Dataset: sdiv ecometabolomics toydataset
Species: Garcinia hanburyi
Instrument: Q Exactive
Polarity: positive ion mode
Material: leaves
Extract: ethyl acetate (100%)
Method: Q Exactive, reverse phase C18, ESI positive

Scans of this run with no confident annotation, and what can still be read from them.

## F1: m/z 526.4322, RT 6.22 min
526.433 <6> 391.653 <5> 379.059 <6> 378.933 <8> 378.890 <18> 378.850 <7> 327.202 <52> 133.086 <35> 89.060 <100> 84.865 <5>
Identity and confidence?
Ion C27H60NO8+, likely [M+NH4]+ of C27H56O8; structure open. Likely class: Organooxygen compounds. This scan alone may not settle the call.
Ranked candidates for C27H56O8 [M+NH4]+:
  CCCCCCCCCCCCCOCCOCCOCCOCCOCCOCCOCCO, p=0.17
  CCCCCCCCCCCC(C)OCCOCCOCCOCCOCCOCCOCCO (in silico), p=0.09
  none of these, p=0.74
Annotated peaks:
  526.433 = precursor
  327.202 = C14H31O8+

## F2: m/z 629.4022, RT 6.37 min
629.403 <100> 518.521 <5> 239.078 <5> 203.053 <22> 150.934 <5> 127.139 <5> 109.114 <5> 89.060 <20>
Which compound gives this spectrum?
Ion formula probably C35H58NaO8+.
Ranked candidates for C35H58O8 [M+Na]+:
  CCC(C=CC(C)C1CCC2C3=CC(O)C4(O)CC(OC5OC(CO)C(O)C(O)C5O)CCC4(C)C3CCC21C)C(C)C, p=0.09
  CC(C)=CCCC1(OC2OC(CO)C(O)C(O)C2O)OC2CC3C4(C)CCC(O)C(C)(C)C4CCC3(C)C3(C)CCC1C23, p=0.03
  none of these, p=0.88
Annotated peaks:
  629.403 = precursor
  239.078 = C8H15O8+
  203.053 = C6H12NaO6+

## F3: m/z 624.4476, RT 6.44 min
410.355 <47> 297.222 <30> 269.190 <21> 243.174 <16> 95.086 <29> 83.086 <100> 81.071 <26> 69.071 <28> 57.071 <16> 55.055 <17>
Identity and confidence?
Ion formula probably C35H62NO8+.
Annotated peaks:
  410.355 = C29H46O+•
  297.222 = C21H29O+
  269.190 = C19H25O+
  243.174 = C17H23O+
  95.086 = C7H11+
  83.086 = C6H11+
  81.071 = C6H9+
  69.071 = C5H9+
  57.071 = C4H9+
  55.055 = C4H7+

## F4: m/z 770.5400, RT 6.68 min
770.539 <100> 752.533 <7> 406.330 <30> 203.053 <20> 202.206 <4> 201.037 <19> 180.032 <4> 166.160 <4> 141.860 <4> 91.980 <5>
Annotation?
Mass differences fit H2O to 752.533. Low-mass fragments fit 166.160 C11H20N+.

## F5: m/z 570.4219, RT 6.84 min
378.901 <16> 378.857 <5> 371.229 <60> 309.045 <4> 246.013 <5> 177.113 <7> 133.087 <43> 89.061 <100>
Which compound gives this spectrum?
Ion formula probably C28H60NO10+. The call may need more than this one scan.

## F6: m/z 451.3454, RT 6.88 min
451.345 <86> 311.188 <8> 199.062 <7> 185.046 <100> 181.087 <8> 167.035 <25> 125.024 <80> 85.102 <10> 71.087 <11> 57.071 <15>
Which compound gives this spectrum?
Ion formula probably C27H47O5+.
Annotated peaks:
  451.345 = precursor
  311.188 = C17H27O5+
  185.046 = C8H9O5+
  181.087 = C10H13O3+
  167.035 = C8H7O4+
  125.024 = C6H5O3+
  85.102 = C6H13+

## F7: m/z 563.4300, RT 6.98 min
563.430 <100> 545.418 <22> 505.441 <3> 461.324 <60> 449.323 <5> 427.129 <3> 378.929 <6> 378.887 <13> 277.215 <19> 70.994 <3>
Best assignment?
Tentative formulas, best first: C32H60NaO6+ 0.11.

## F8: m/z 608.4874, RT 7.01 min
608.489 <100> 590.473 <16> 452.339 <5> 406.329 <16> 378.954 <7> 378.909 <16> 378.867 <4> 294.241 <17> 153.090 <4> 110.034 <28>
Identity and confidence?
Ion formula probably C36H66NO6+. This ion alone may not settle the call.

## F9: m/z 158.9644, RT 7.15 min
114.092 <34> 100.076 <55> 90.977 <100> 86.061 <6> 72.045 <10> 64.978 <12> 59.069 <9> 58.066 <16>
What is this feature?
Unassigned.

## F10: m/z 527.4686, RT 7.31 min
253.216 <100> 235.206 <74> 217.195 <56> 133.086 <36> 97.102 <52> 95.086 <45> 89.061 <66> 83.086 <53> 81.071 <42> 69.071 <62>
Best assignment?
Ion C32H63O5+, likely [M+H]+ of C32H62O5; structure open.
Annotated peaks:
  253.216 = C16H29O2+
  235.206 = C16H27O+
  217.195 = C16H25+
  97.102 = C7H13+
  95.086 = C7H11+
  83.086 = C6H11+
  81.071 = C6H9+
  69.071 = C5H9+

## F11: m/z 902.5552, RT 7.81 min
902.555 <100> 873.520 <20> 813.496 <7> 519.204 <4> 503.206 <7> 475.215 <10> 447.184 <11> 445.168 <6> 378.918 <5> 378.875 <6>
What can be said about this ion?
Ion formula probably C55H73N4O7+. What was isolated is the M+1 isotope of that ion.

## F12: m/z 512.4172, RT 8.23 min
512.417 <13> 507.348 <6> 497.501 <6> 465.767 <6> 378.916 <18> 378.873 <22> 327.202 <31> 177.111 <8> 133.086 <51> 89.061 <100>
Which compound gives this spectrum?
Ion formula probably C26H58NO8+. This scan alone may not settle the call.
Ranked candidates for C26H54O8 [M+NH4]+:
  Dodecylheptaglycol, CCCCCCCCCCCCOCCOCCOCCOCCOCCOCCOCCO, p=0.09
  CCCCCCCCCCC(C)OCCOCCOCCOCCOCCOCCOCCO (in silico), p=0.04
  CCCCCCCC(CCCC)OCCOCCOCCOCCOCCOCCOCCO, p=0.03
  none of these, p=0.84
Annotated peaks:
  512.417 = precursor
  327.202 = C14H31O8+
  133.086 = C6H13O3+
  89.061 = C4H9O2+

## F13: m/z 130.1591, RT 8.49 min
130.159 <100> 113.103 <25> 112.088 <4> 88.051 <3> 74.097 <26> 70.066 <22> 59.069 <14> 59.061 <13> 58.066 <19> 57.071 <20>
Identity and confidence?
The ion is C8H20N+.

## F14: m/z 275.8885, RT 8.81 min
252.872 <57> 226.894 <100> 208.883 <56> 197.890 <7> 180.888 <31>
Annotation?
Likely inorganic or metal-containing ion.

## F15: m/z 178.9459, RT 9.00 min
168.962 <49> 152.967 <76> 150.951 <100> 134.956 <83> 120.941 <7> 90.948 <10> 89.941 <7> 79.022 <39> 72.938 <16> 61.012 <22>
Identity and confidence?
Likely inorganic or metal-containing ion.
